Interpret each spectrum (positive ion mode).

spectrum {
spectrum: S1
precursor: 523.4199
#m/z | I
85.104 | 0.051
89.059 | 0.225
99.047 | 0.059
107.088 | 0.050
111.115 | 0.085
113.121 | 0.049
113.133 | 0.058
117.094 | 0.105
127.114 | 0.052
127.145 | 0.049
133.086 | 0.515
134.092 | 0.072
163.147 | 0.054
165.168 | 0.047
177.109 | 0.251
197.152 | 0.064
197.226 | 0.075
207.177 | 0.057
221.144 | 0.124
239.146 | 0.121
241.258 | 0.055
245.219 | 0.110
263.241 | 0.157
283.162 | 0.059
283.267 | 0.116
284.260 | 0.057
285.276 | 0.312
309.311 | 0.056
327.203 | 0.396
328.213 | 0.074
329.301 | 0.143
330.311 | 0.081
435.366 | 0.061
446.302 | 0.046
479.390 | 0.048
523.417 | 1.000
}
C28H59O8+; most likely C28H58O8 as [M+H]+. No structure assigned. A better scan would help confirm this. It comes off at 442 s.
Fragment ions: 111.115 = C8H15+; 113.133 = C8H17+; 163.147 = C12H19+; 197.226 = C14H29+; 285.276 = C18H37O2+; 327.203 = C14H31O8+; 435.366 = C24H51O6+ (loss of C4H8O2); 479.390 = C26H55O7+ (loss of C2H4O); 523.417 = C28H59O8+ (precursor)
Ranked candidates for C28H58O8 [M+H]+: CCCCCCCCCCCCCCOCCOCCOCCOCCOCCOCCOCCO: 27%; CCCCCCCOCCOCCOCCOCCOCCOCCOCCOC(CCC)CCC: 3%; CCCCCCCCCCOCCOCCOCCOCCOCCOCCOCCOCCCC: 3%; not listed: 67%

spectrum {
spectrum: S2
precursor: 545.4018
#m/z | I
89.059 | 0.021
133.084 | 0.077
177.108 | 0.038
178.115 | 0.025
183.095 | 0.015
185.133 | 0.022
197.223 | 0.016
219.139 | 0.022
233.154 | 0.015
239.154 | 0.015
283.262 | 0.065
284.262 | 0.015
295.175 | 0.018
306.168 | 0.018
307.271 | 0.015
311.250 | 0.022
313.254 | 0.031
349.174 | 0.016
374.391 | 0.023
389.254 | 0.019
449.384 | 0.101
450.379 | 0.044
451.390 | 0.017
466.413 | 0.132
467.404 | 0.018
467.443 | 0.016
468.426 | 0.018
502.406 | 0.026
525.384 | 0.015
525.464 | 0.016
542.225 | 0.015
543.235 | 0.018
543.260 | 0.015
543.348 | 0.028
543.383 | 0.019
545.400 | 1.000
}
Tentative composition C28H58NaO8+. Another ion of the same compound would help confirm this. It comes off at 444 s.

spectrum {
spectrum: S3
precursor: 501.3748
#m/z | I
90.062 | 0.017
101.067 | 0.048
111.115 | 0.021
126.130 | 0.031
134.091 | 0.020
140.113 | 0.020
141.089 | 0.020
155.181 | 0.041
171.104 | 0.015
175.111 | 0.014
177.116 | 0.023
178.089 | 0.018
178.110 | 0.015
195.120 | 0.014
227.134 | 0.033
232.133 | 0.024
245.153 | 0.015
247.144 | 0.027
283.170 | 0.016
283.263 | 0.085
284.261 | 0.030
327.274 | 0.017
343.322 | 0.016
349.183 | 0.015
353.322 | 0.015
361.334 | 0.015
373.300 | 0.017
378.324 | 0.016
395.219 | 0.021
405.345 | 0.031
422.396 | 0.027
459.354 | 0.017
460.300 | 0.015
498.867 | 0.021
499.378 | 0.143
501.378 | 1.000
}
Tentative composition C26H54NaO7+. Another ion of the same compound would help confirm this. It comes off at 445 s.

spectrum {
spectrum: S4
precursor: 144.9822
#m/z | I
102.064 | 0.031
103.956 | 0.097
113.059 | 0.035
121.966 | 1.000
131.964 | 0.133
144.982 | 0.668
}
Tentative composition C5H2N2NaS+. A better scan would help confirm this. Some main peaks are unassigned, so the spectrum may be mixed. It comes off at 446 s.

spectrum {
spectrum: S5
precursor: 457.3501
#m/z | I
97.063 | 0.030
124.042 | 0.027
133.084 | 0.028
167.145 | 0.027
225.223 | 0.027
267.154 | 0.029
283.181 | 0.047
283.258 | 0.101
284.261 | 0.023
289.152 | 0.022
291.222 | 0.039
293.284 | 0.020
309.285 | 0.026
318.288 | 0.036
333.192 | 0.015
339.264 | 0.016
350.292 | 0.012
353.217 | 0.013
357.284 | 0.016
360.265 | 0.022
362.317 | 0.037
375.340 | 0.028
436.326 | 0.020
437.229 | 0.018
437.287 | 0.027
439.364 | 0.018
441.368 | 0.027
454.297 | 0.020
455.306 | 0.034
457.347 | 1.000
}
Composition C24H50NaO6+; not identified further. Another ion of the same compound would help confirm this. It comes off at 447 s.

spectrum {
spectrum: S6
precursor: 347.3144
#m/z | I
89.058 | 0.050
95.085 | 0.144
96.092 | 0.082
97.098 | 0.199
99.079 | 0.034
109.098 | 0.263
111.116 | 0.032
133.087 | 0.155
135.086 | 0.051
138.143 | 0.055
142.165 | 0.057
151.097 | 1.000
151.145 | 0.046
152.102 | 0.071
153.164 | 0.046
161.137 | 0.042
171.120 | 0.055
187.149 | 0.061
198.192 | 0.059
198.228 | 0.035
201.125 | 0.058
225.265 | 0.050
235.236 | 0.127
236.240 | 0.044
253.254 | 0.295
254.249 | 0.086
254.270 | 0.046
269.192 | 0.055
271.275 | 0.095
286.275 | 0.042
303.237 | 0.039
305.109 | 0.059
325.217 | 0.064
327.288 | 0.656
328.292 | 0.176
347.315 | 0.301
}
Tentative composition C20H43O4+. It comes off at 447 s.
Fragment ions: 95.085 = C7H11+; 151.097 = C6H15O4+; 153.164 = C11H21+; 253.254 = C17H33O+ (loss of C3H10O3); 347.315 = C20H43O4+ (precursor)
Ranked candidates for C20H42O4 [M+H]+: 2-[2-(2-tetradecoxyethoxy)ethoxy]ethanol, CCCCCCCCCCCCCCOCCOCCOCCO: 29%; 2-[2-(2-tetradecan-2-yloxyethoxy)ethoxy]ethanol, CCCCCCCCCCCCC(C)OCCOCCOCCO: 8%; 2-[2-(2-tetradecan-4-yloxyethoxy)ethoxy]ethanol, CCCCCCCCCCC(CCC)OCCOCCOCCO: 6%; 2-[2-(2-tetradecan-7-yloxyethoxy)ethoxy]ethanol, CCCCCCCC(CCCCCC)OCCOCCOCCO: 3%; not listed: 54%

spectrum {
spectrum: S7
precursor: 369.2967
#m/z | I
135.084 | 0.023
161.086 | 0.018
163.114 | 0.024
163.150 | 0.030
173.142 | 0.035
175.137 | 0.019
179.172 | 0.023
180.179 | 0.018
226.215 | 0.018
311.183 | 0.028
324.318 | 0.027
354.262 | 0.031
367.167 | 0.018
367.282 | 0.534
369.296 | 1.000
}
Tentative composition C22H41O4+. A better scan would help confirm this. It comes off at 448 s.

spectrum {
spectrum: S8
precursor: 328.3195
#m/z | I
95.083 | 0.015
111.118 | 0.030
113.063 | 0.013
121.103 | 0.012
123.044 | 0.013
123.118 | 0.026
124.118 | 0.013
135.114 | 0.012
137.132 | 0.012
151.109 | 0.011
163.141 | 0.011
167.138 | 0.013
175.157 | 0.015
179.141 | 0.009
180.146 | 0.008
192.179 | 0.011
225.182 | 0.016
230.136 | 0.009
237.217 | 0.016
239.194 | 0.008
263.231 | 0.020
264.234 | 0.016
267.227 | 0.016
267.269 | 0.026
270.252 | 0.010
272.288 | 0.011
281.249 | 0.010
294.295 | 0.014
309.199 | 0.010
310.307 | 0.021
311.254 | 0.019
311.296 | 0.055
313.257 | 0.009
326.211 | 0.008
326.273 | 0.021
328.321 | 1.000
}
Composition C20H42NO2+; not identified further. It comes off at 448 s.

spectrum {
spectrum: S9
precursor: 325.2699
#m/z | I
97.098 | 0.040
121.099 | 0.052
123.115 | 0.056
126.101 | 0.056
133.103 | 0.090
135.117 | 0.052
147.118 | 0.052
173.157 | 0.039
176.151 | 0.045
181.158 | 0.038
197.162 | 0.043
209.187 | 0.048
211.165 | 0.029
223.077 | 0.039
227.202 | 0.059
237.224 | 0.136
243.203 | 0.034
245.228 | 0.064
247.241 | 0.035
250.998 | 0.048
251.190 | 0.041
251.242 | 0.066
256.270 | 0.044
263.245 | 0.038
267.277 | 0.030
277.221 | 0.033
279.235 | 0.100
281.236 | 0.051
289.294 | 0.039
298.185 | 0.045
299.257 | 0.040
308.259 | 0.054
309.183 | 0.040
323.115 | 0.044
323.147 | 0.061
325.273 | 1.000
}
Composition C18H38NaO3+; not identified further. Another ion of the same compound would help confirm this. It comes off at 448 s.

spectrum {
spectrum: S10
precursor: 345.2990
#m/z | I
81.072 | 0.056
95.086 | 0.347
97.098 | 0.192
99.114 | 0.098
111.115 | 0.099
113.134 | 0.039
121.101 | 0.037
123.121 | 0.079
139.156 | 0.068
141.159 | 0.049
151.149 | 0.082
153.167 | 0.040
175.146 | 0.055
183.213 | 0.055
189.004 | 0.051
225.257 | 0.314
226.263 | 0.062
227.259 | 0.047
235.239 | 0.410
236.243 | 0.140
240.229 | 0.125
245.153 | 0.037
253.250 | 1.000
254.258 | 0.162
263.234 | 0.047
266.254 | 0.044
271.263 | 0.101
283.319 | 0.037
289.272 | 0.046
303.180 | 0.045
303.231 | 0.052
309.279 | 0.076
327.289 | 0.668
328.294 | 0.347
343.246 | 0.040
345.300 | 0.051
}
A weak lead: MG 17:0, C20H40O4, [M+H]+. It comes off at 448 s.
Fragment ions: 95.086 = C7H11+; 225.257 = C16H33+; 253.250 = C17H33O+ (loss of C3H8O3); 271.263 = C17H35O2+ (loss of C3H6O2); 289.272 = C17H37O3+ (loss of C3H4O); 309.279 = C20H37O2+ (loss of 2 H2O); 327.289 = C20H39O3+ (loss of H2O); 345.300 = C20H41O4+ (precursor)

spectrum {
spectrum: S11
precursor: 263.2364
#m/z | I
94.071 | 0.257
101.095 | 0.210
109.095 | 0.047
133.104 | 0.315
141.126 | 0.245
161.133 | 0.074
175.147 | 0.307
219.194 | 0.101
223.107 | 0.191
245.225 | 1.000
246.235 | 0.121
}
Neutral losses: H2O to 245.225. By mass alone: 161.133 C12H17+. No formula scored well. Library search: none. It comes off at 451 s.

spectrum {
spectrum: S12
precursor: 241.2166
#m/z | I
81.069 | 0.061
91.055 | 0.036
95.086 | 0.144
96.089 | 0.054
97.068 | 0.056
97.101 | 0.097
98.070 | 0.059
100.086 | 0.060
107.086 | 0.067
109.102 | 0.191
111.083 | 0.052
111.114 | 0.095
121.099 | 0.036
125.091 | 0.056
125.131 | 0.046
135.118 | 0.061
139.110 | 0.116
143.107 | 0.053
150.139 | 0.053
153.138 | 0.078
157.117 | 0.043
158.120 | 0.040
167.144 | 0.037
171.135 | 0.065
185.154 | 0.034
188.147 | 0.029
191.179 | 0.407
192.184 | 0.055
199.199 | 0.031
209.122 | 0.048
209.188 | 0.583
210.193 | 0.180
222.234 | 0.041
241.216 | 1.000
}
A weak lead: FA 14:1 methyl ester, C15H28O2, [M+H]+. It comes off at 455 s.
Fragment ions: 81.069 = C6H9+; 91.055 = C7H7+; 95.086 = C7H11+; 97.101 = C7H13+; 107.086 = C8H11+; 109.102 = C8H13+; 125.131 = C9H17+; 139.110 = C9H15O+; 143.107 = C8H15O2+ (loss of C7H14); 167.144 = C11H19O+ (loss of C4H10O); 185.154 = C11H21O2+ (loss of C4H8); 191.179 = C14H23+ (loss of CH6O2); 209.188 = C14H25O+ (loss of CH4O); 241.216 = C15H29O2+ (precursor)

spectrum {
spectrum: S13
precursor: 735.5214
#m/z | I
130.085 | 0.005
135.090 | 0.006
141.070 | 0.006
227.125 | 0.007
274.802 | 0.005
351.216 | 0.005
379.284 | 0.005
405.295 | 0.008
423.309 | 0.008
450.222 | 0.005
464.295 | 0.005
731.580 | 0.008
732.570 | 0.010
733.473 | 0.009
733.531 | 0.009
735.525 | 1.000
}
Tentative composition C37H76NaO12+. Another ion of the same compound would help confirm this. It comes off at 456 s.

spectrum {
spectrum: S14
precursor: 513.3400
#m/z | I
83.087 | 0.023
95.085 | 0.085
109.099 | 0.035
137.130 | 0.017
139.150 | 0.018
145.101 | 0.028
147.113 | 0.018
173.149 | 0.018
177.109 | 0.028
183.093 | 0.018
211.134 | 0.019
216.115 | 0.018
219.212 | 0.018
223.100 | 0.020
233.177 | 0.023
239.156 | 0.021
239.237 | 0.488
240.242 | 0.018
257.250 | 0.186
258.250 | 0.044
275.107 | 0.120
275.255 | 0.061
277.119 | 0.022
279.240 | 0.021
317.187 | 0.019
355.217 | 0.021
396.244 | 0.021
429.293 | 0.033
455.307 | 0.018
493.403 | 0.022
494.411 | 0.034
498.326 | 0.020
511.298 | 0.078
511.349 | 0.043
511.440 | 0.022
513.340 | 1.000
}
C28H49O8+; most likely C28H48O8 as [M+H]+. No structure assigned. It comes off at 456 s.
Fragment ions: 83.087 = C6H11+; 95.085 = C7H11+; 145.101 = C11H13+; 239.237 = C16H31O+; 513.340 = C28H49O8+ (precursor)
Ranked candidates for C28H48O8 [M+H]+: CCCCCCCCCCCCCCCC(=O)OCC(O)C1OC(=O)C2(CCC(OC(C)C)O2)C1=O: 44%; not listed: 56%

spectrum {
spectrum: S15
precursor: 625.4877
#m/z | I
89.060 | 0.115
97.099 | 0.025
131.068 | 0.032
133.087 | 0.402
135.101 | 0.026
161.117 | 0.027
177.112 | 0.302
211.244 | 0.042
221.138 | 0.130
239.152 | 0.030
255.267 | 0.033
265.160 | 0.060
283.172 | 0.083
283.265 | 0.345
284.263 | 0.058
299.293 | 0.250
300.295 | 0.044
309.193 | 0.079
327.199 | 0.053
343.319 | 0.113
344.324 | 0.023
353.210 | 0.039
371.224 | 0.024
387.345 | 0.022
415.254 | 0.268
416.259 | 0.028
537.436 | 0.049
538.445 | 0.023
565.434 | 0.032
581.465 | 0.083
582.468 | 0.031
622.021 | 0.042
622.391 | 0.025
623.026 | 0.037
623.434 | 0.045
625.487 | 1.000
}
Tentatively CCCCCCCCCCCCCCCOCCOCCOCCOCCOCCOCCOCCOCCOCCO or a related isomer (C33H68O10, [M+H]+). Likely class: Organooxygen compounds. It comes off at 458 s.
Fragment ions: 89.060 = C4H9O2+; 133.087 = C6H13O3+; 135.101 = C6H15O3+; 161.117 = C8H17O3+; 177.112 = C8H17O4+; 221.138 = C10H21O5+; 255.267 = C17H35O+; 265.160 = C19H21O+; 283.265 = C18H35O2+; 299.293 = C19H39O2+; 327.199 = C14H31O8+; 343.319 = C21H43O3+; 371.224 = C16H35O9+; 387.345 = C23H47O4+; 415.254 = C18H39O10+; 537.436 = C29H61O8+ (loss of C4H8O2); 565.434 = C30H61O9+ (loss of C3H8O); 581.465 = C31H65O9+ (loss of C2H4O); 625.487 = C33H69O10+ (precursor)
Ranked candidates for C33H68O10 [M+H]+: CCCCCCCCCCCCCCCOCCOCCOCCOCCOCCOCCOCCOCCOCCO: 34%; not listed: 66%

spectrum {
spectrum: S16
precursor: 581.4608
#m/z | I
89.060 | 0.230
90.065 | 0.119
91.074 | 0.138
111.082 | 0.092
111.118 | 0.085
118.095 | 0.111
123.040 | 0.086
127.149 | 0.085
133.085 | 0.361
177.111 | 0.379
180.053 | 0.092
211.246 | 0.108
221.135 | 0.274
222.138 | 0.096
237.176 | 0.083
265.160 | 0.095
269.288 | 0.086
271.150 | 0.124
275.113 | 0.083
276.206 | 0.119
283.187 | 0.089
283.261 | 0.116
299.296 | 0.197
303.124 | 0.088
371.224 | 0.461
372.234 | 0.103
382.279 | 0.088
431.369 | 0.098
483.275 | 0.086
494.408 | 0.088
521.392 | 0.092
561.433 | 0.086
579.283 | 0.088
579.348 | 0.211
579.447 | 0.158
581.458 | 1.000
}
Tentative composition C31H65O9+. It comes off at 461 s.

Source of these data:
Species: Homo sapiens
Instrument: maXis
Preparation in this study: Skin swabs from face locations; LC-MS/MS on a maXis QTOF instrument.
Time: day 14, 0 hours after use
Material: facial skin swab
Treatment: Colgate facial cleanser
Data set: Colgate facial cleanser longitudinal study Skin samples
